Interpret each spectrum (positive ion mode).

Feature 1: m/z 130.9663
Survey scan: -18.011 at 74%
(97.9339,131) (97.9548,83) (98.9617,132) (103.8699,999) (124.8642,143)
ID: Reads as inorganic or metal-containing ion. This scan alone may not settle the call. (p = 0.75). Observed at 834 s. CE 15.

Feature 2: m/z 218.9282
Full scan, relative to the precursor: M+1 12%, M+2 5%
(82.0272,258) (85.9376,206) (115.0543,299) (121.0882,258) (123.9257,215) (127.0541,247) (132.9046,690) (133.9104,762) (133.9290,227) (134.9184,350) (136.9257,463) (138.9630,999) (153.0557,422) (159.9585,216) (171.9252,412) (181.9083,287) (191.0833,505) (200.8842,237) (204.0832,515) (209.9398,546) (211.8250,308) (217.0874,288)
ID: Precursor loses HPO3 to 138.9630. Observed at 835 s. CE 15.

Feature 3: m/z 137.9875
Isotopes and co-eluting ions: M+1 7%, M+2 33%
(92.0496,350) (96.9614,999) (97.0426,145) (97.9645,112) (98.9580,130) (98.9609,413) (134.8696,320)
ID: Reads as inorganic or metal-containing ion. This scan alone may not settle the call. (p = 0.78). Observed at 837 s. CE 15.

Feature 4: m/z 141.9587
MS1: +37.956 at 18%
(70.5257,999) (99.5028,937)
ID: Reads as inorganic or metal-containing ion. This scan alone may not settle the call. (p = 0.78). Observed at 838 s. CE 15.

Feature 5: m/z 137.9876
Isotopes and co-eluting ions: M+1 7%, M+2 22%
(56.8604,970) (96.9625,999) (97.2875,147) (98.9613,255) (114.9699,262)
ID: Reads as inorganic or metal-containing ion. This scan alone may not settle the call. (p = 0.78). Observed at 845 s. CE 15.

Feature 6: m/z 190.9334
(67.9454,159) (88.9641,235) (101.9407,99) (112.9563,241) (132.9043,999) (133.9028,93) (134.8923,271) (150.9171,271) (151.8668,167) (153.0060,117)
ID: Reads as inorganic or metal-containing ion. This scan alone may not settle the call. (p = 0.78). Observed at 846 s. CE 15.

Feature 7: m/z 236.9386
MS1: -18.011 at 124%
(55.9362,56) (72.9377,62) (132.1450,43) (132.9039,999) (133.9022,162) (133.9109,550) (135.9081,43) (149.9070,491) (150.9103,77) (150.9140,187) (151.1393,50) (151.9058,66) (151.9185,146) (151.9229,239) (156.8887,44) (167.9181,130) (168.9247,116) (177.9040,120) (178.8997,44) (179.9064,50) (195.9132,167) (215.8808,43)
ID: Reads as inorganic or metal-containing ion. (p = 0.80). Observed at 846 s. CE 15.

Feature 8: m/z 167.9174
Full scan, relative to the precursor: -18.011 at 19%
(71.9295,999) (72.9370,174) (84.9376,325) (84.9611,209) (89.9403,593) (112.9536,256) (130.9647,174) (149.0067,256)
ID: Reads as inorganic or metal-containing ion. (p = 0.80). Observed at 847 s. CE 15.

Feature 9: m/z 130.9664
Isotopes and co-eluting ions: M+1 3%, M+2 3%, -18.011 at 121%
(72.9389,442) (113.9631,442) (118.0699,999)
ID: Reads as inorganic or metal-containing ion. This scan alone may not settle the call. (p = 0.74). Observed at 851 s. CE 15.

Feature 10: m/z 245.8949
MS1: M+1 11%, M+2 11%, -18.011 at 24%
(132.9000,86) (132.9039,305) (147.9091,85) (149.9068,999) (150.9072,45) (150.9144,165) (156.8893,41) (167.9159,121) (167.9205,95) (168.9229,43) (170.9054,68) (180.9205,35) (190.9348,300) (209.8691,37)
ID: Reads as inorganic or metal-containing ion. (p = 0.80). Observed at 855 s. CE 15.

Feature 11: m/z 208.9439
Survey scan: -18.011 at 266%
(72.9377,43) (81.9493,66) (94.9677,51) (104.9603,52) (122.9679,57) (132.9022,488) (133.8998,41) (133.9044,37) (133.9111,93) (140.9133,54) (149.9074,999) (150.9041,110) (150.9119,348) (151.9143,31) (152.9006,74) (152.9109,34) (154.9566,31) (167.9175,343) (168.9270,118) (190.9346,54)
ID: Reads as inorganic or metal-containing ion. (p = 0.80). Observed at 857 s. CE 15.

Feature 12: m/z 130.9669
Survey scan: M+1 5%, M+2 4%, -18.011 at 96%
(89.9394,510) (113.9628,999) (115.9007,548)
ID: Reads as inorganic or metal-containing ion. This scan alone may not settle the call. (p = 0.77). Observed at 859 s. CE 15.

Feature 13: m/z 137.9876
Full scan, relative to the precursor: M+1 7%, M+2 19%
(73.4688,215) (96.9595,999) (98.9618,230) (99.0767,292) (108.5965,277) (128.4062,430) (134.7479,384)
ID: Reads as inorganic or metal-containing ion. (p = 0.80). Observed at 861 s. CE 15.

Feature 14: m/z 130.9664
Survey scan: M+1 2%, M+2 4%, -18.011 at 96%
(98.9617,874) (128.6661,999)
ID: Reads as inorganic or metal-containing ion. This scan alone may not settle the call. (p = 0.77). Observed at 866 s. CE 15.

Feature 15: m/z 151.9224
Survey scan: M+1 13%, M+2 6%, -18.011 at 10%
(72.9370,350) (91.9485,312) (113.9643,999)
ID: Reads as inorganic or metal-containing ion. This scan alone may not settle the call. (p = 0.78). Observed at 867 s. CE 15.

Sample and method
MS platform: Waters SYNAPT G2-S
